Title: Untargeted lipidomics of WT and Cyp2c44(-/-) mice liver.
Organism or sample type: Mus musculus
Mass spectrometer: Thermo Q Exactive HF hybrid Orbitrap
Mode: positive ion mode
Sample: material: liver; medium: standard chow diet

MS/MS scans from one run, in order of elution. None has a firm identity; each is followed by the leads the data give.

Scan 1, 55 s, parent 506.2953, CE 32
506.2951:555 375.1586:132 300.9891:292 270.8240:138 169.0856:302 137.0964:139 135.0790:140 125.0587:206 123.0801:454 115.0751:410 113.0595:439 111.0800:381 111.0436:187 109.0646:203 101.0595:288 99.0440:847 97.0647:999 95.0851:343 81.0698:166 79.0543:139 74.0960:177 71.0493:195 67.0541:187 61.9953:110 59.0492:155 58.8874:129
Tentative formulas, best first: C24H44NO10+ (score 0.53, explains 92%). Under C24H44NO10+: fragments: 169.0856 C9H13O3+, 137.0964 C9H13O+, 125.0587 C7H9O2+, 115.0751 C6H11O2+, 113.0595 C6H9O2+, 111.0800 C7H11O+, 111.0436 C6H7O2+, 109.0646 C7H9O+, 101.0595 C5H9O2+, 99.0440 C5H7O2+, 97.0647 C6H9O+, 95.0851 C7H11+, 81.0698 C6H9+, 79.0543 C6H7+, 71.0493 C4H7O+, 67.0541 C5H7+, 59.0492 C3H7O+. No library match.

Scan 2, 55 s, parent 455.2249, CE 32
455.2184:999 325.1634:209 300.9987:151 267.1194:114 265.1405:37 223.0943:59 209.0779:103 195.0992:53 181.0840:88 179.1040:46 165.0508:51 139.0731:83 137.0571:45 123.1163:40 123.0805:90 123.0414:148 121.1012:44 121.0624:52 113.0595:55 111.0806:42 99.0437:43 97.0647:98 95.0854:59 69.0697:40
Fragments with one fitting formula: 111.0806 C7H11O+, 95.0854 C7H11+, 69.0697 C5H9+. No formula scored well. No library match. The spectrum may be mixed.

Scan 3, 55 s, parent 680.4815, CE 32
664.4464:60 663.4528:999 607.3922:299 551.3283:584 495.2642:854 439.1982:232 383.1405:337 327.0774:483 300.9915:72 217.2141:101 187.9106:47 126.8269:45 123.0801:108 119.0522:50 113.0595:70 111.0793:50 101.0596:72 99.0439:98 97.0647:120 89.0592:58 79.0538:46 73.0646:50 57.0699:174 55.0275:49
Likely Tris(2,4-di-tert-butylphenyl)phosphate, CC(C)(C)c1ccc(OP(=O)(Oc2ccc(C(C)(C)C)cc2C(C)(C)C)Oc2ccc(C(C)(C)C)cc2C(C)(C)C)c(C(C)(C)C)c1 or a close isomer (C42H63O4P, [M+NH4]+). Likely class: Organic phosphoric acids and derivatives. Estimated probability 0.89.
Assigned peaks: 57.0699 C4H9+; 73.0646 C4H9O+; 79.0538 C6H7+; 97.0647 C6H9O+; 111.0793 C7H11O+; 327.0774 C18H16O4P+; 383.1405 C22H24O4P+; 495.2642 C30H40O4P+ (loss of C12H27N); 551.3283 C34H48O4P+ (loss of C8H19N); 607.3922 C38H56O4P+ (loss of C4H11N); 663.4528 C42H64O4P+ (loss of NH3); 664.4464 C41H63NO4P+ (loss of CH4)
Chance of each structure for C42H63O4P [M+NH4]+: Tris(2,4-di-tert-butylphenyl)phosphate, CC(C)(C)c1ccc(OP(=O)(Oc2ccc(C(C)(C)C)cc2C(C)(C)C)Oc2ccc(C(C)(C)C)cc2C(C)(C)C)c(C(C)(C)C)c1 (0.41); not listed (0.59)

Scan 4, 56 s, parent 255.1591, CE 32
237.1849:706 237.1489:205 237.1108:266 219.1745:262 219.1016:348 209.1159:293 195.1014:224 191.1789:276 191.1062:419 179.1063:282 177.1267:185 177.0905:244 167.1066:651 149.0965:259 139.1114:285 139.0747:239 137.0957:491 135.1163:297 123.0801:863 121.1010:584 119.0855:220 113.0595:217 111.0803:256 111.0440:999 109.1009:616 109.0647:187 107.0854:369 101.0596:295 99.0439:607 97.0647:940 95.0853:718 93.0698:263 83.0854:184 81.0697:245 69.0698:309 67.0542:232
C14H23O4+; most likely C14H22O4 as [M+H]+. No structure assigned. Estimated probability 0.77. The spectrum may be mixed.
Assigned peaks: 67.0542 C5H7+ (loss of C9H16O4); 69.0698 C5H9+ (loss of C9H14O4); 81.0697 C6H9+ (loss of C8H14O4); 83.0854 C6H11+ (loss of C8H12O4); 93.0698 C7H9+ (loss of C7H14O4); 95.0853 C7H11+ (loss of C7H12O4); 97.0647 C6H9O+ (loss of C8H14O3); 99.0439 C5H7O2+ (loss of C9H16O2); 101.0596 C5H9O2+ (loss of C9H14O2); 107.0854 C8H11+ (loss of C6H12O4); 109.0647 C7H9O+ (loss of C7H14O3); 109.1009 C8H13+ (loss of C6H10O4); 111.0440 C6H7O2+ (loss of C8H16O2); 111.0803 C7H11O+ (loss of C7H12O3); 113.0595 C6H9O2+ (loss of C8H14O2); 119.0855 C9H11+ (loss of C5H12O4); 135.1163 C10H15+ (loss of C4H8O4); 137.0957 C9H13O+ (loss of C5H10O3); 139.0747 C8H11O2+ (loss of C6H12O2); 139.1114 C9H15O+ (loss of C5H8O3); 149.0965 C10H13O+ (loss of C4H10O3); 167.1066 C10H15O2+ (loss of C4H8O2); 177.0905 C11H13O2+ (loss of C3H10O2); 177.1267 C12H17O+ (loss of C2H6O3); 179.1063 C11H15O2+ (loss of C3H8O2); 191.1062 C12H15O2+ (loss of C2H8O2); 195.1014 C11H15O3+ (loss of C3H8O); 209.1159 C12H17O3+ (loss of C2H6O); 237.1489 C14H21O3+ (loss of H2O)

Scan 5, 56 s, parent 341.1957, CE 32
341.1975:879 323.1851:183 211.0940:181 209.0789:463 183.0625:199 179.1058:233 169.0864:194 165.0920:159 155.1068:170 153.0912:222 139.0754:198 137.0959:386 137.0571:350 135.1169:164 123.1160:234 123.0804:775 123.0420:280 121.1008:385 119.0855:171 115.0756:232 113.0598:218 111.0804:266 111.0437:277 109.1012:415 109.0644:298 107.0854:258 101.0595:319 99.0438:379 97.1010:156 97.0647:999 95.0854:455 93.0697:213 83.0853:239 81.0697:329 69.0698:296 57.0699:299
Tentative composition C18H29O6+. This scan alone may not settle the call. Estimated probability 0.78. The spectrum may be mixed.
Assigned peaks: 57.0699 C4H9+; 69.0698 C5H9+; 81.0697 C6H9+; 83.0853 C6H11+; 93.0697 C7H9+; 95.0854 C7H11+; 97.0647 C6H9O+; 97.1010 C7H13+; 99.0438 C5H7O2+; 101.0595 C5H9O2+; 107.0854 C8H11+; 109.0644 C7H9O+; 109.1012 C8H13+; 111.0437 C6H7O2+; 111.0804 C7H11O+; 113.0598 C6H9O2+; 115.0756 C6H11O2+; 119.0855 C9H11+; 135.1169 C10H15+; 137.0959 C9H13O+; 139.0754 C8H11O2+; 153.0912 C9H13O2+ (loss of C9H16O4); 155.1068 C9H15O2+ (loss of C9H14O4); 169.0864 C9H13O3+ (loss of C9H16O3); 179.1058 C11H15O2+ (loss of C7H14O4); 323.1851 C18H27O5+ (loss of H2O); 341.1975 C18H29O6+ (precursor)

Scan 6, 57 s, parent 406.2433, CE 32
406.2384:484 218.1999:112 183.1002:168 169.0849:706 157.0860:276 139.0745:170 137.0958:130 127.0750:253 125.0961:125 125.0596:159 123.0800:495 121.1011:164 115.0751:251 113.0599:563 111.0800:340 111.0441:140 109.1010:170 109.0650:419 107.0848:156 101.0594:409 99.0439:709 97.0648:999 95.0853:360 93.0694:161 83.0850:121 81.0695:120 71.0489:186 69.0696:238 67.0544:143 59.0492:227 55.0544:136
C19H36NO8+; most likely C19H32O8 as [M+NH4]+. No structure assigned. Estimated probability 0.89.
Assigned peaks: 55.0544 C4H7+; 59.0492 C3H7O+; 67.0544 C5H7+; 69.0696 C5H9+; 71.0489 C4H7O+; 81.0695 C6H9+; 83.0850 C6H11+; 93.0694 C7H9+; 95.0853 C7H11+; 97.0648 C6H9O+; 99.0439 C5H7O2+; 101.0594 C5H9O2+; 107.0848 C8H11+; 109.0650 C7H9O+; 109.1010 C8H13+; 111.0441 C6H7O2+; 111.0800 C7H11O+; 113.0599 C6H9O2+; 115.0751 C6H11O2+; 125.0596 C7H9O2+; 125.0961 C8H13O+; 127.0750 C7H11O2+; 137.0958 C9H13O+; 139.0745 C8H11O2+; 157.0860 C8H13O3+; 169.0849 C9H13O3+; 183.1002 C10H15O3+; 406.2384 C19H36NO8+ (precursor)

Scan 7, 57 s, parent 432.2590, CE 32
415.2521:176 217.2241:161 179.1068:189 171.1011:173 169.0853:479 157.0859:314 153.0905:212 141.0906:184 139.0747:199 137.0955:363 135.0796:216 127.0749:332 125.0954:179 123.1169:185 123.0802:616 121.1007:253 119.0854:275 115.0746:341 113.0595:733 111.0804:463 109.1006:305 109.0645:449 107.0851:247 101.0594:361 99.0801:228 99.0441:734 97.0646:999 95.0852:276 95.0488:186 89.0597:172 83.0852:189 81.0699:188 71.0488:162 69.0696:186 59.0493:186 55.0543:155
Tentative formulas, best first: C21H38NO8+ (score 0.64, explains 100%). Under C21H38NO8+: main product ions: 179.1068 C11H15O2+, 171.1011 C9H15O3+, 169.0853 C9H13O3+, 157.0859 C8H13O3+, 153.0905 C9H13O2+, 141.0906 C8H13O2+, 139.0747 C8H11O2+, 137.0955 C9H13O+, 135.0796 C9H11O+, 127.0749 C7H11O2+, 125.0954 C8H13O+, 119.0854 C9H11+, 115.0746 C6H11O2+, 113.0595 C6H9O2+, 111.0804 C7H11O+, 109.1006 C8H13+, 109.0645 C7H9O+, 107.0851 C8H11+, 101.0594 C5H9O2+, 99.0801 C6H11O+, 99.0441 C5H7O2+, 97.0646 C6H9O+, 95.0852 C7H11+, 95.0488 C6H7O+, 89.0597 C4H9O2+, 83.0852 C6H11+, 81.0699 C6H9+, 71.0488 C4H7O+, 69.0696 C5H9+, 59.0493 C3H7O+, 55.0543 C4H7+. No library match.

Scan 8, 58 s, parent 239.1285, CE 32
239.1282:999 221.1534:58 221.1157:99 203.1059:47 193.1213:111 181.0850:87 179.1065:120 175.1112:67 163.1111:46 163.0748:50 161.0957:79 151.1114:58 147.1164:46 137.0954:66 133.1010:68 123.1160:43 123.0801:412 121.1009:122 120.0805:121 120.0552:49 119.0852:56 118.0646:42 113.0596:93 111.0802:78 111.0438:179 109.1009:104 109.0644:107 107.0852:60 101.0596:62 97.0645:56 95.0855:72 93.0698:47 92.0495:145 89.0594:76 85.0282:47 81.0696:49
Fragments with one fitting formula: 147.1164 C11H15+, 133.1010 C10H13+, 119.0852 C9H11+, 118.0646 C8H8N+, 109.1009 C8H13+, 107.0852 C8H11+, 95.0855 C7H11+, 93.0698 C7H9+, 92.0495 C6H6N+, 89.0594 C4H9O2+, 85.0282 C4H5O2+, 81.0696 C6H9+. Often a marker: 89.0594 (polyethylene glycol unit); isomers are possible. No formula scored well. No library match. The spectrum may be mixed.

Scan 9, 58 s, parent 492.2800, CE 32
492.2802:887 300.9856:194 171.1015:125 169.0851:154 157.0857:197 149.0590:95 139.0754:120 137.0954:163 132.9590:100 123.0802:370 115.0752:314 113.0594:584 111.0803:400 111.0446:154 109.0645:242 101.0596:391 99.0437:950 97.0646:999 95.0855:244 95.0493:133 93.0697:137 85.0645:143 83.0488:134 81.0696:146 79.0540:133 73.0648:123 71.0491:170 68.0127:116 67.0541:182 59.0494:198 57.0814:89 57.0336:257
Ion formula C23H42NO10+; adduct and structure open. This scan alone may not settle the call. Estimated probability 0.92.
Assigned peaks: 57.0336 C3H5O+; 59.0494 C3H7O+; 67.0541 C5H7+; 71.0491 C4H7O+; 73.0648 C4H9O+; 79.0540 C6H7+; 81.0696 C6H9+; 83.0488 C5H7O+; 85.0645 C5H9O+; 93.0697 C7H9+; 95.0493 C6H7O+; 95.0855 C7H11+; 97.0646 C6H9O+; 99.0437 C5H7O2+; 101.0596 C5H9O2+; 109.0645 C7H9O+; 111.0446 C6H7O2+; 111.0803 C7H11O+; 113.0594 C6H9O2+; 115.0752 C6H11O2+; 137.0954 C9H13O+; 139.0754 C8H11O2+; 149.0590 C9H9O2+; 157.0857 C8H13O3+; 169.0851 C9H13O3+; 171.1015 C9H15O3+; 492.2802 C23H42NO10+ (precursor)

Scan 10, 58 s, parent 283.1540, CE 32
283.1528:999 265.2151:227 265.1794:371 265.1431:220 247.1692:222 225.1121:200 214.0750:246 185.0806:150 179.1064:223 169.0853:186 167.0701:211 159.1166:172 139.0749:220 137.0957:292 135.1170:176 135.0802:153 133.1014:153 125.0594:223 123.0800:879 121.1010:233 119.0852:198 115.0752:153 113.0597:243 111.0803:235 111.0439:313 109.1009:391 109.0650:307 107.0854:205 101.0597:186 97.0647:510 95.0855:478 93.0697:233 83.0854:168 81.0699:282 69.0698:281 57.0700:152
C15H23O5+; most likely C15H22O5 as [M+H]+. No structure assigned. Estimated probability 0.74. The spectrum may be mixed.
Assigned peaks: 57.0700 C4H9+; 69.0698 C5H9+; 81.0699 C6H9+; 83.0854 C6H11+; 93.0697 C7H9+ (loss of C8H14O5); 95.0855 C7H11+ (loss of C8H12O5); 97.0647 C6H9O+ (loss of C9H14O4); 101.0597 C5H9O2+ (loss of C10H14O3); 107.0854 C8H11+ (loss of C7H12O5); 109.0650 C7H9O+ (loss of C8H14O4); 109.1009 C8H13+ (loss of C7H10O5); 111.0439 C6H7O2+ (loss of C9H16O3); 111.0803 C7H11O+ (loss of C8H12O4); 113.0597 C6H9O2+ (loss of C9H14O3); 115.0752 C6H11O2+ (loss of C9H12O3); 119.0852 C9H11+ (loss of C6H12O5); 125.0594 C7H9O2+ (loss of C8H14O3); 133.1014 C10H13+ (loss of C5H10O5); 135.0802 C9H11O+ (loss of C6H12O4); 135.1170 C10H15+ (loss of C5H8O5); 137.0957 C9H13O+ (loss of C6H10O4); 139.0749 C8H11O2+ (loss of C7H12O3); 159.1166 C12H15+ (loss of C3H8O5); 167.0701 C9H11O3+ (loss of C6H12O2); 169.0853 C9H13O3+ (loss of C6H10O2); 179.1064 C11H15O2+ (loss of C4H8O3); 185.0806 C9H13O4+ (loss of C6H10O); 225.1121 C12H17O4+ (loss of C3H6O); 265.1431 C15H21O4+ (loss of H2O); 283.1528 C15H23O5+ (precursor)
Chance of each structure for C15H22O5 [M+H]+: artemisinin, CC1CCC2C(C)C(=O)OC3OC4(C)CCC1C32OO4 (0.17); CC(C=CC1(O)C2(C)COC1(C)CC(O)C2)=CC(=O)O (0.09); CC1CCC23OOC(C)(O2)C2OC3(C1)C(C)C(=O)C2C (0.05); not listed (0.69)

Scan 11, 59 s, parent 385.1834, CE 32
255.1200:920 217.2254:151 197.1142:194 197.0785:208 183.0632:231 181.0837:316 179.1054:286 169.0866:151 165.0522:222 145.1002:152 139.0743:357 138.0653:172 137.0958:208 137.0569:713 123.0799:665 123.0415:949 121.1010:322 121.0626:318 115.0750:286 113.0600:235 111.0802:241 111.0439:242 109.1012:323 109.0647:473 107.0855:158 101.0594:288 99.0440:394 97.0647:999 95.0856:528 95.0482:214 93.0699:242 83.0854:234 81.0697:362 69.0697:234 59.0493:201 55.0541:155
Fragments with one fitting formula: 169.0866 C9H13O3+, 145.1002 C11H13+, 138.0653 C6H8N3O+, 113.0600 C6H9O2+, 109.1012 C8H13+, 107.0855 C8H11+, 95.0856 C7H11+, 93.0699 C7H9+, 83.0854 C6H11+, 81.0697 C6H9+, 69.0697 C5H9+, 59.0493 C3H7O+, 55.0541 C4H7+. Tentative formulas, best first: C17H30NaO8+ (score 0.21, explains 100%). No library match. The spectrum may be mixed.

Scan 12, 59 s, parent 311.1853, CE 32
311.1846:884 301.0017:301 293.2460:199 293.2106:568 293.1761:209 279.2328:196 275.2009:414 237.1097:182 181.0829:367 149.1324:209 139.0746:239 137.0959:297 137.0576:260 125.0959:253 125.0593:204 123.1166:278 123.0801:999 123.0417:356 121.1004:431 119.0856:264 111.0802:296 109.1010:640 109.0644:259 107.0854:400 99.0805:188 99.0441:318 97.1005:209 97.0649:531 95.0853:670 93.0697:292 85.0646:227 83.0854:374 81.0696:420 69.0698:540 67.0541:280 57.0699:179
Tentative composition C15H28NaO5+. Estimated probability 0.50. The spectrum may be mixed.
Assigned peaks: 57.0699 C4H9+; 67.0541 C5H7+; 69.0698 C5H9+; 81.0696 C6H9+; 83.0854 C6H11+; 85.0646 C5H9O+; 93.0697 C7H9+; 95.0853 C7H11+; 97.0649 C6H9O+; 97.1005 C7H13+; 99.0441 C5H7O2+; 99.0805 C6H11O+; 107.0854 C8H11+; 109.0644 C7H9O+; 109.1010 C8H13+; 111.0802 C7H11O+; 119.0856 C9H11+ (loss of C6H17NaO5); 123.0417 C5H8NaO2+ (loss of C10H20O3); 125.0593 C7H9O2+ (loss of C8H19NaO3); 125.0959 C8H13O+ (loss of C7H15NaO4); 137.0576 C6H10NaO2+ (loss of C9H18O3); 137.0959 C9H13O+ (loss of C6H15NaO4); 139.0746 C8H11O2+ (loss of C7H17NaO3); 149.1324 C11H17+ (loss of C4H11NaO5); 181.0829 C8H14NaO3+ (loss of C7H14O2); 237.1097 C11H18NaO4+ (loss of C4H10O); 311.1846 C15H28NaO5+ (precursor)

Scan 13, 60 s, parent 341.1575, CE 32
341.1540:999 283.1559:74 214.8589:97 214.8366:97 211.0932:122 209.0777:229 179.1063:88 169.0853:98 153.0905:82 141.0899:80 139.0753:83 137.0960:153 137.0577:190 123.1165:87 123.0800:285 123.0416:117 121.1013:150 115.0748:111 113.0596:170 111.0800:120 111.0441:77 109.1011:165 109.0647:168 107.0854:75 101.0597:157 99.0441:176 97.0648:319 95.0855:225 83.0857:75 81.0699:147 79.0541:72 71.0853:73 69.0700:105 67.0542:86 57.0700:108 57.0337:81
C15H26NaO7+; most likely C15H26O7 as [M+Na]+. No structure assigned. Estimated probability 0.73. The spectrum may be mixed.
Assigned peaks: 57.0337 C3H5O+; 57.0700 C4H9+; 67.0542 C5H7+; 69.0700 C5H9+; 71.0853 C5H11+; 79.0541 C6H7+; 81.0699 C6H9+; 83.0857 C6H11+; 95.0855 C7H11+; 97.0648 C6H9O+; 99.0441 C5H7O2+; 101.0597 C5H9O2+; 107.0854 C8H11+; 109.0647 C7H9O+; 109.1011 C8H13+; 111.0441 C6H7O2+; 111.0800 C7H11O+; 113.0596 C6H9O2+; 115.0748 C6H11O2+; 123.0416 C5H8NaO2+; 137.0577 C6H10NaO2+; 137.0960 C9H13O+; 139.0753 C8H11O2+; 141.0899 C8H13O2+; 153.0905 C9H13O2+ (loss of C6H13NaO5); 169.0853 C9H13O3+ (loss of C6H13NaO4); 179.1063 C11H15O2+ (loss of C4H11NaO5); 209.0777 C9H14NaO4+ (loss of C6H12O3); 211.0932 C9H16NaO4+ (loss of C6H10O3); 341.1540 C15H26NaO7+ (precursor)

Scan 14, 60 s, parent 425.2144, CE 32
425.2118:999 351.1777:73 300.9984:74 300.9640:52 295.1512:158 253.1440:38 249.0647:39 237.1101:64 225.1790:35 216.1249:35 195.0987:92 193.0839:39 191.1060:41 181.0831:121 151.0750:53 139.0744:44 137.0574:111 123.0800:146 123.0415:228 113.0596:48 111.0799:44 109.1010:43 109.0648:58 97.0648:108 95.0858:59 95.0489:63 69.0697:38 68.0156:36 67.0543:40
C20H34NaO8+; most likely C20H34O8 as [M+Na]+. No structure assigned. Estimated probability 0.74.
Assigned peaks: 67.0543 C5H7+; 69.0697 C5H9+; 95.0489 C6H7O+; 95.0858 C7H11+; 97.0648 C6H9O+; 109.0648 C7H9O+; 109.1010 C8H13+; 111.0799 C7H11O+; 113.0596 C6H9O2+; 123.0415 C5H8NaO2+; 137.0574 C6H10NaO2+; 139.0744 C8H11O2+; 151.0750 C9H11O2+; 181.0831 C8H14NaO3+; 191.1060 C12H15O2+; 193.0839 C9H14NaO3+; 195.0987 C9H16NaO3+; 253.1440 C14H21O4+ (loss of C6H13NaO4); 295.1512 C14H24NaO5+ (loss of C6H10O3); 425.2118 C20H34NaO8+ (precursor)

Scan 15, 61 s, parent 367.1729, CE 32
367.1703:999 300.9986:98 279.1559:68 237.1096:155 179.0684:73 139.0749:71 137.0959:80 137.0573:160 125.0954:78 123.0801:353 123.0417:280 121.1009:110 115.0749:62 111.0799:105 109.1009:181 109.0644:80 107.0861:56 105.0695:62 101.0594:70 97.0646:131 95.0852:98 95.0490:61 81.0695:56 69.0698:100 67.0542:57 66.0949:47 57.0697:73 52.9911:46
C17H28NaO7+; most likely C17H28O7 as [M+Na]+. No structure assigned. This ion alone may not settle the call. Estimated probability 0.79. The spectrum may be mixed.
Assigned peaks: 57.0697 C4H9+; 67.0542 C5H7+; 69.0698 C5H9+; 81.0695 C6H9+; 95.0490 C6H7O+; 95.0852 C7H11+; 97.0646 C6H9O+; 101.0594 C5H9O2+; 105.0695 C8H9+; 107.0861 C8H11+; 109.0644 C7H9O+; 109.1009 C8H13+; 111.0799 C7H11O+; 115.0749 C6H11O2+; 123.0417 C5H8NaO2+; 125.0954 C8H13O+; 137.0573 C6H10NaO2+; 137.0959 C9H13O+; 139.0749 C8H11O2+; 179.0684 C8H12NaO3+ (loss of C9H16O4); 237.1096 C11H18NaO4+ (loss of C6H10O3); 279.1559 C14H24NaO4+ (loss of C3H4O3); 367.1703 C17H28NaO7+ (precursor)
